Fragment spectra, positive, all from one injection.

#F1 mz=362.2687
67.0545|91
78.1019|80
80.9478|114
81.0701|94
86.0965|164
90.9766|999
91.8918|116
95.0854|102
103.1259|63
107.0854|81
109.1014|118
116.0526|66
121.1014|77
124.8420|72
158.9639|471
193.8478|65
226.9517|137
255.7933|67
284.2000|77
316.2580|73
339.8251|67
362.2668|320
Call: The ion is C22H36NO3+. Some main peaks are unassigned, so the spectrum may be mixed. tR 318 s.

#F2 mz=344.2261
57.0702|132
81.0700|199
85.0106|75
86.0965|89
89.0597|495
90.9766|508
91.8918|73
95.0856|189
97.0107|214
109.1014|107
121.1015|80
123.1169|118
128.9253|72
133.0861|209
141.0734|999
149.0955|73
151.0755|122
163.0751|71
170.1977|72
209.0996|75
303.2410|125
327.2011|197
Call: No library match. No formula scored well. By mass alone: 133.0861 C6H13O3+, 123.1169 C9H15+, 121.1015 C9H13+, 109.1014 C8H13+, 95.0856 C7H11+, 89.0597 C4H9O2+, 86.0965 C5H12N+, 81.0700 C6H9+, 57.0702 C4H9+. Commonly read as 133.0861 (polyethylene glycol unit), 89.0597 (polyethylene glycol unit), though other structures fit. tR 331 s.

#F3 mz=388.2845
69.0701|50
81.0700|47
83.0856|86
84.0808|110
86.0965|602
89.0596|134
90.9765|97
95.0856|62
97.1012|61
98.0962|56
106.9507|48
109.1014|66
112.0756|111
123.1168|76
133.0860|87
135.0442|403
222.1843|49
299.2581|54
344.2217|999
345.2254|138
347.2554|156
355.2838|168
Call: C24H38NO3+; most likely C24H37NO3 as [M+H]+. No structure assigned. Class: Benzodioxoles. tR 341 s.
Peak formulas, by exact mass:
- 69.0701 C5H9+
- 81.0700 C6H9+
- 83.0856 C6H11+
- 84.0808 C5H10N+
- 86.0965 C5H12N+
- 95.0856 C7H11+
- 97.1012 C7H13+
- 98.0962 C6H12N+
- 109.1014 C8H13+
- 112.0756 C6H10NO+
- 123.1168 C9H15+
- 135.0442 C8H7O2+
- 299.2581 C18H35O3+ (loss of C6H3N)
- 344.2217 C21H30NO3+ (loss of C3H8)
Ranked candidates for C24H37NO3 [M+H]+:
- O=C(CCCCCCCCCCCc1ccc2c(c1)OCO2)N1CCCCC1 (in silico), p=18%
- not listed, p=82%

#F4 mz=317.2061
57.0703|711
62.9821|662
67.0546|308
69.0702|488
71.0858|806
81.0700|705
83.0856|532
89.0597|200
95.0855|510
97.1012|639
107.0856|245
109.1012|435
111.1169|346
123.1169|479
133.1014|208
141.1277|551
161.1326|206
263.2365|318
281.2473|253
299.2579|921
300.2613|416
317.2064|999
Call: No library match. No formula scored well. By mass alone: 161.1326 C12H17+, 141.1277 C9H17O+, 133.1014 C10H13+, 123.1169 C9H15+, 111.1169 C8H15+, 109.1012 C8H13+, 107.0856 C8H11+, 97.1012 C7H13+, 95.0855 C7H11+, 89.0597 C4H9O2+, 83.0856 C6H11+, 81.0700 C6H9+, 71.0858 C5H11+, 69.0702 C5H9+, 67.0546 C5H7+, 57.0703 C4H9+. Commonly read as 89.0597 (polyethylene glycol unit), though other structures fit. tR 365 s.

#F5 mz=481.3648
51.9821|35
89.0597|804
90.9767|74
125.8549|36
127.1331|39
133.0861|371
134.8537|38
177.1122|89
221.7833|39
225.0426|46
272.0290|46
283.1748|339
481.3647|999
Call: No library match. No formula scored well. By mass alone: 133.0861 C6H13O3+, 89.0597 C4H9O2+. Commonly read as 133.0861 (polyethylene glycol unit), 89.0597 (polyethylene glycol unit), though other structures fit. tR 421 s.

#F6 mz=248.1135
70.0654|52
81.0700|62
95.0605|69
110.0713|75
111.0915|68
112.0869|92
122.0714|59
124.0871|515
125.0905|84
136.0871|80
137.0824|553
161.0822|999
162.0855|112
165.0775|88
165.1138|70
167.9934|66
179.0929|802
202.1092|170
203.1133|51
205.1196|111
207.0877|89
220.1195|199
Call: Ion formula probably C11H14N5O2+. tR 448 s.
Peak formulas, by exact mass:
- 70.0654 C4H8N+ (loss of C7H6N4O2)
- 81.0700 C6H9+ (loss of C5H5N5O2)
- 95.0605 C5H7N2+ (loss of C6H7N3O2)
- 110.0713 C5H8N3+ (loss of C6H6N2O2)
- 111.0915 C6H11N2+ (loss of C5H3N3O2)
- 112.0869 C5H10N3+ (loss of C6H4N2O2)
- 122.0714 C6H8N3+ (loss of C5H6N2O2)
- 124.0871 C6H10N3+ (loss of C5H4N2O2)
- 136.0871 C7H10N3+ (loss of C4H4N2O2)
- 137.0824 C6H9N4+ (loss of C5H5NO2)
- 161.0822 C8H9N4+ (loss of C3H5NO2)
- 165.0775 C7H9N4O+ (loss of C4H5NO)
- 165.1138 C8H13N4+ (loss of C3HNO2)
- 179.0929 C8H11N4O+ (loss of C3H3NO)
- 202.1092 C10H12N5+ (loss of CH2O2)
- 207.0877 C9H11N4O2+ (loss of C2H3N)
- 220.1195 C10H14N5O+ (loss of CO)

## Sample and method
Sample origin: Homo sapiens
Mass spectrometer: Q Exactive
Preparation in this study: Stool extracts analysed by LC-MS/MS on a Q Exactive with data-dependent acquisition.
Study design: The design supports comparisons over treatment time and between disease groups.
Sample metadata: time: week 14; material: feces; clinical group: ulcerative colitis
Data set: Untargeted Metabolomics Samples UCSD
Repository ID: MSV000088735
